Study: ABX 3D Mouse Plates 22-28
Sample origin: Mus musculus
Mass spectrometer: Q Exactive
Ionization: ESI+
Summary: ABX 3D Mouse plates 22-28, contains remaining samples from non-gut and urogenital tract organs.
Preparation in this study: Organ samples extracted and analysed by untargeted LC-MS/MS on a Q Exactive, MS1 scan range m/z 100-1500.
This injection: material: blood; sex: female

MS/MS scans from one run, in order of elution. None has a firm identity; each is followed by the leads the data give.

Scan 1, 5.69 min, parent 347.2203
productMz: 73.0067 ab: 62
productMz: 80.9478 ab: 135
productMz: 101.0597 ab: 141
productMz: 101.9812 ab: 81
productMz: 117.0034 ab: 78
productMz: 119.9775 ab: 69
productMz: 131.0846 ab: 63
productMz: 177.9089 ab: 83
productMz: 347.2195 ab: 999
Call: Ion formula C21H31O4+; adduct and structure open. This scan alone may not settle the call.

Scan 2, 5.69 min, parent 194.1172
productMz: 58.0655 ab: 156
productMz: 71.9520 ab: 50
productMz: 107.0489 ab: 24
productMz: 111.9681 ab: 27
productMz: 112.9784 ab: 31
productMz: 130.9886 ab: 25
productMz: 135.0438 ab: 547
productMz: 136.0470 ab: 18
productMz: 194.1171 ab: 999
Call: Tentatively (4-carboxyphenyl)methyl-trimethylazanium, C[N+](C)(C)Cc1ccc(C(=O)O)cc1 (C11H16NO2, [M]+).
Possible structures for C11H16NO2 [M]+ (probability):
(4-carboxyphenyl)methyl-trimethylazanium, C[N+](C)(C)Cc1ccc(C(=O)O)cc1 57%
(3-carboxyphenyl)methyl-trimethylazanium, C[N+](C)(C)Cc1cccc(C(=O)O)c1 6%
something else 37%
Fragment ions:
58.0655 C3H8N+ (loss of C8H8O2)
107.0489 C7H7O+ (loss of C4H9NO)
135.0438 C8H7O2+ (loss of C3H9N)
194.1171 C11H16NO2+ (precursor)

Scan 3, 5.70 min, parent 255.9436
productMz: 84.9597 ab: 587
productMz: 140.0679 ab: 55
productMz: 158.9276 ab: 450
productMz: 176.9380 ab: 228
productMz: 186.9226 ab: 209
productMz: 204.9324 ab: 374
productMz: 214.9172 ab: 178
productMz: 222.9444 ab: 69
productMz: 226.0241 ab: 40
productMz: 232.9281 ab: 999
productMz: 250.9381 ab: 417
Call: Likely inorganic or metal-containing ion.

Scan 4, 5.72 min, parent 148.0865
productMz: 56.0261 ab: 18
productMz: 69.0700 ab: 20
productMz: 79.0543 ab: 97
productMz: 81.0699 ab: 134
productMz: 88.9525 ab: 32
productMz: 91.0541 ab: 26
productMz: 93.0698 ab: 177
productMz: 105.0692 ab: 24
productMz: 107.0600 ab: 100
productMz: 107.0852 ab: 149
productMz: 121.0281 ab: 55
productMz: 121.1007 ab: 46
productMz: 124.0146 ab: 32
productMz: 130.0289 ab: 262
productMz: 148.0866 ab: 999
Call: Ion formula C8H10N3+; adduct and structure open.

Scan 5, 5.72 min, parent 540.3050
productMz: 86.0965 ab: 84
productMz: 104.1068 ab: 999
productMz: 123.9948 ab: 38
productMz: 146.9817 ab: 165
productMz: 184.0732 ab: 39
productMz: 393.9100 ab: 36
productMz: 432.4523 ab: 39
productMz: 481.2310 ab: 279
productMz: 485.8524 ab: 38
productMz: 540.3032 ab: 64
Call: Ion C26H48NNaO7P+, likely [M+Na]+ of C26H48NO7P; structure open.
Fragment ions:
86.0965 C5H12N+
104.1068 C5H14NO+
146.9817 C2H5NaO4P+
481.2310 C23H39NaO7P+ (loss of C3H9N)
540.3032 C26H48NNaO7P+ (precursor)

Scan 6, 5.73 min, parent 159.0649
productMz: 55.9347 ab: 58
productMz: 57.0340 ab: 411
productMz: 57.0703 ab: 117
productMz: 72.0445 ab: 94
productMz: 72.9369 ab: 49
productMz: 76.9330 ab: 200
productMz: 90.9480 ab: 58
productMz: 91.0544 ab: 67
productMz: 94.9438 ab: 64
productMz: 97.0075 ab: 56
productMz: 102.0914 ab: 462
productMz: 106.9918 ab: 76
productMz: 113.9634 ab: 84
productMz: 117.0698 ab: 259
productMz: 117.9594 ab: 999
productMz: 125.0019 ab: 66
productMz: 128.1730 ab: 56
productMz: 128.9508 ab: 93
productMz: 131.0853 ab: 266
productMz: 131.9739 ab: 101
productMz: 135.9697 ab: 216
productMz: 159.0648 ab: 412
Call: Best ion formula, uncertain: C7H11O4+. This scan alone may not settle the call.

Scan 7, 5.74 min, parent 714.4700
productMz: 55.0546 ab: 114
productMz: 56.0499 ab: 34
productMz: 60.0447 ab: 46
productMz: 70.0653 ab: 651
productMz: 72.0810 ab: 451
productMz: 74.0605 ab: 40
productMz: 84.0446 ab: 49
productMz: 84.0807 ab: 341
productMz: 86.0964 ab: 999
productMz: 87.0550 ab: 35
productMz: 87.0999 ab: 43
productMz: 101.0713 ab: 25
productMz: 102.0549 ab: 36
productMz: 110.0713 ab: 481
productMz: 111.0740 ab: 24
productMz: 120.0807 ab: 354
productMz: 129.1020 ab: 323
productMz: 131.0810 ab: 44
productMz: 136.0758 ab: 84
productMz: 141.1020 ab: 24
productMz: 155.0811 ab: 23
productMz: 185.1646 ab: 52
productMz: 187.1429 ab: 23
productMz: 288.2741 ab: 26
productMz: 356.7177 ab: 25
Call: Fragments with one fitting formula: 136.0758 C8H10NO+, 129.1020 C6H13N2O+, 120.0807 C8H10N+, 110.0713 C5H8N3+, 86.0964 C5H12N+, 84.0807 C5H10N+, 72.0810 C4H10N+, 70.0653 C4H8N+, 55.0546 C4H7+. Often a marker: 120.0807 (phenylalanine immonium), 110.0713 (histidine immonium), 86.0964 (leucine or isoleucine immonium); isomers are possible. No confident formula. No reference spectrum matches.

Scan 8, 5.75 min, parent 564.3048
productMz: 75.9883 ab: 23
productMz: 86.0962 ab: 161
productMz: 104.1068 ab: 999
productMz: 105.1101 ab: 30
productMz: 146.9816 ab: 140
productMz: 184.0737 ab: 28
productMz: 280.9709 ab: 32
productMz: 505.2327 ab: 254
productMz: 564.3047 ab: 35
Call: A weak lead: LPC 20:5, C28H48NO7P, [M+Na]+.
Fragment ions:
86.0962 C5H12N+
104.1068 C5H14NO+
146.9816 C2H5NaO4P+
505.2327 C25H39NaO7P+ (loss of C3H9N)
564.3047 C28H48NNaO7P+ (precursor)

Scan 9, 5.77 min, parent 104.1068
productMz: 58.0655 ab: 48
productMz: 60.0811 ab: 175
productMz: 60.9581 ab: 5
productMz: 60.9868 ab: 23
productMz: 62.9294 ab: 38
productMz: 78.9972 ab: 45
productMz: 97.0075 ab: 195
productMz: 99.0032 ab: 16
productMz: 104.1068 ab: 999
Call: Ion formula C5H14NO+; adduct and structure open.

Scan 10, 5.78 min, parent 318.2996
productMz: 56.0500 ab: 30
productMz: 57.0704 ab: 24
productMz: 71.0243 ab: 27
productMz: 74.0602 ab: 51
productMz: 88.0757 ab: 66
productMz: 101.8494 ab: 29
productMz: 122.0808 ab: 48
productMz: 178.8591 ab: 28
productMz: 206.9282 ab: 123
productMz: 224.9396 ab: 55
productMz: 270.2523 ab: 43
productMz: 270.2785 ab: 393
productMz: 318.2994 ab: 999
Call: Ion C18H40NO3+, likely [M+H]+ of C18H39NO3; structure open.
Fragment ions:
56.0500 C3H6N+
57.0704 C4H9+
74.0602 C3H8NO+
88.0757 C4H10NO+
122.0808 C4H12NO3+ (loss of C14H28)
270.2785 C17H36NO+ (loss of CH4O2)
318.2994 C18H40NO3+ (precursor)

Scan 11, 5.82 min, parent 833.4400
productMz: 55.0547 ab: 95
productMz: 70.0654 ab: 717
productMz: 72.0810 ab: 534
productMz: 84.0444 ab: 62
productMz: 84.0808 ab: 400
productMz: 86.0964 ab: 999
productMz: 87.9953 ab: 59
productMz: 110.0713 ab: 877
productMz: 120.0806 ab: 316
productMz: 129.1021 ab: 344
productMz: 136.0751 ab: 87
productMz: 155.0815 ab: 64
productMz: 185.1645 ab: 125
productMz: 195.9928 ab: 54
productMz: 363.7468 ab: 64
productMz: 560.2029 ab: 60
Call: Fragments with one fitting formula: 155.0815 C7H11N2O2+, 136.0751 C8H10NO+, 129.1021 C6H13N2O+, 120.0806 C8H10N+, 110.0713 C5H8N3+, 86.0964 C5H12N+, 84.0808 C5H10N+, 84.0444 C4H6NO+, 72.0810 C4H10N+, 70.0654 C4H8N+. Often a marker: 120.0806 (phenylalanine immonium), 110.0713 (histidine immonium), 86.0964 (leucine or isoleucine immonium); isomers are possible. No confident formula. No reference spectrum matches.

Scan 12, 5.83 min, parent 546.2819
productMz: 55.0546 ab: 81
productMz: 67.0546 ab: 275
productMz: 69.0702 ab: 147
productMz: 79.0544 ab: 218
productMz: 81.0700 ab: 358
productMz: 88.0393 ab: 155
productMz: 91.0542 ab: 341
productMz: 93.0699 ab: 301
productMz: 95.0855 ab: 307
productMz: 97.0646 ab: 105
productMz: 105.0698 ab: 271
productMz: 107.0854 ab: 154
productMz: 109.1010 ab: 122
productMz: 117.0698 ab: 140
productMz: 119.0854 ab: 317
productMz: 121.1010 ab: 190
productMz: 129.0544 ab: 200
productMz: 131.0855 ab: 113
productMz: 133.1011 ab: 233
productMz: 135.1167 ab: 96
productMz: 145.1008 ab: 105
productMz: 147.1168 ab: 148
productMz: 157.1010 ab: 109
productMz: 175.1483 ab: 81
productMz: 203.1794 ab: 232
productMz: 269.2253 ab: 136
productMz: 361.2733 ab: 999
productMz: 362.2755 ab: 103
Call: A weak lead: LPS 20:4, C26H44NO9P, [M+H]+.
Fragment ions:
55.0546 C4H7+
67.0546 C5H7+
69.0702 C5H9+
79.0544 C6H7+
81.0700 C6H9+
88.0393 C3H6NO2+
91.0542 C7H7+
93.0699 C7H9+
95.0855 C7H11+
97.0646 C6H9O+
105.0698 C8H9+
107.0854 C8H11+
109.1010 C8H13+
117.0698 C9H9+
119.0854 C9H11+
121.1010 C9H13+
129.0544 C6H9O3+
131.0855 C10H11+
133.1011 C10H13+
135.1167 C10H15+
145.1008 C11H13+
147.1168 C11H15+
157.1010 C12H13+
175.1483 C13H19+
203.1794 C15H23+
269.2253 C20H29+
361.2733 C23H37O3+ (loss of C3H8NO6P)

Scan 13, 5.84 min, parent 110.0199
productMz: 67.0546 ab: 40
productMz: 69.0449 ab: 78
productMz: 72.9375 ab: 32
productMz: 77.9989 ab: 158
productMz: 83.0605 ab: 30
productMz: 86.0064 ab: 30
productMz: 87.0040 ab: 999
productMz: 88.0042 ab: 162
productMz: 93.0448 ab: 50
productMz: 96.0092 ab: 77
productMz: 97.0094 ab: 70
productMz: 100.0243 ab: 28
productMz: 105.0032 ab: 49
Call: Probably not a sample metabolite as such: magnesium adduct ion, MgC2H4N3O+. This scan alone may not settle the call.

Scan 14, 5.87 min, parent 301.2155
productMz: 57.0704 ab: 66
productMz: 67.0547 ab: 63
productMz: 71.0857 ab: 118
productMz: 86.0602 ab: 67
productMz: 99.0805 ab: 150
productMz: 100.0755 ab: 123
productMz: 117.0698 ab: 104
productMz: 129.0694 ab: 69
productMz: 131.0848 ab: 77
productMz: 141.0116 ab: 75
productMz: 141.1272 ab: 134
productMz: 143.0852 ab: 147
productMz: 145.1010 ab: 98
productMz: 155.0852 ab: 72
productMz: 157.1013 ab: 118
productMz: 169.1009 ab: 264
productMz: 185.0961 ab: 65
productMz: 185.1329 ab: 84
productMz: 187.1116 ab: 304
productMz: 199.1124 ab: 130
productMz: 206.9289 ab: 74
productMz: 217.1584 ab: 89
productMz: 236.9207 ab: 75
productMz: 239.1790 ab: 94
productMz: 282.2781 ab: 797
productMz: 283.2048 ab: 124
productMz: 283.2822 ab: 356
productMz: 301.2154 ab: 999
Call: Ion formula C20H29O2+; adduct and structure open. This scan alone may not settle the call.
Fragment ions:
57.0704 C4H9+
67.0547 C5H7+
71.0857 C5H11+
99.0805 C6H11O+
117.0698 C9H9+ (loss of C11H20O2)
129.0694 C10H9+ (loss of C10H20O2)
131.0848 C10H11+ (loss of C10H18O2)
141.1272 C9H17O+ (loss of C11H12O)
143.0852 C11H11+ (loss of C9H18O2)
145.1010 C11H13+ (loss of C9H16O2)
155.0852 C12H11+ (loss of C8H18O2)
157.1013 C12H13+ (loss of C8H16O2)
169.1009 C13H13+ (loss of C7H16O2)
185.0961 C13H13O+ (loss of C7H16O)
185.1329 C14H17+ (loss of C6H12O2)
187.1116 C13H15O+ (loss of C7H14O)
199.1124 C14H15O+ (loss of C6H14O)
217.1584 C15H21O+ (loss of C5H8O)
239.1790 C18H23+ (loss of C2H6O2)
283.2048 C20H27O+ (loss of H2O)
301.2154 C20H29O2+ (precursor)

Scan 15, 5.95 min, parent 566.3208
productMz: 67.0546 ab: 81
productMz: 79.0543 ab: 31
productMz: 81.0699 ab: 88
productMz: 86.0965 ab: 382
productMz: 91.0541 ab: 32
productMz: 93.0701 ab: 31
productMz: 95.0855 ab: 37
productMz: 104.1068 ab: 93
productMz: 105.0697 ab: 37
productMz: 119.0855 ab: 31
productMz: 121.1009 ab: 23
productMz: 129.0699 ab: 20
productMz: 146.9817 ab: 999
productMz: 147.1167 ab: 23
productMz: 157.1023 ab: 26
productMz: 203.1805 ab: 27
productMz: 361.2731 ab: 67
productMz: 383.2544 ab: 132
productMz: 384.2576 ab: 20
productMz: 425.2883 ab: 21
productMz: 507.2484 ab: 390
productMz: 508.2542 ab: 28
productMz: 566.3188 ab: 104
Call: Ion C28H50NNaO7P+, likely [M+Na]+ of C28H50NO7P; structure open. Class: Glycerophospholipids.
Fragment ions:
67.0546 C5H7+
81.0699 C6H9+
86.0965 C5H12N+
104.1068 C5H14NO+
146.9817 C2H5NaO4P+
361.2731 C23H37O3+
507.2484 C25H41NaO7P+ (loss of C3H9N)
566.3188 C28H50NNaO7P+ (precursor)
